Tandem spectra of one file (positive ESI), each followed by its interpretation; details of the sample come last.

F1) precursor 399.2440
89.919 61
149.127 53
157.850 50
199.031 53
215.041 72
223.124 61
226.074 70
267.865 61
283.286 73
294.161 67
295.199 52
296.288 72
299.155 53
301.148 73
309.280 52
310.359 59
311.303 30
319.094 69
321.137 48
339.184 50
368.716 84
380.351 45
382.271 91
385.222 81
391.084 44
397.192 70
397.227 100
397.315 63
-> Best ion formula, uncertain: C18H39O7S+. Another ion of the same compound would help confirm this. It comes off at 6.5 min.

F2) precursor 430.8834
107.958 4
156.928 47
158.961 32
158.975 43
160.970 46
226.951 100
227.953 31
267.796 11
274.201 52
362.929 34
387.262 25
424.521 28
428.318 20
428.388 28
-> Reads as inorganic or metal-containing ion. It comes off at 10.1 min.

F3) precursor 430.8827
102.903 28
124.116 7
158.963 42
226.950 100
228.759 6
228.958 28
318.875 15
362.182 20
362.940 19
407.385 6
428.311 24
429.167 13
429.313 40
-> Reads as inorganic or metal-containing ion. It comes off at 10.1 min.

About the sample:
Sample origin: Homo sapiens
Mass spectrometer: maXis
Material: skin swab
Clinical group: healthy
Method: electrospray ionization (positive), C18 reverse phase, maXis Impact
Extract: ethanol-water (1:1)
Project: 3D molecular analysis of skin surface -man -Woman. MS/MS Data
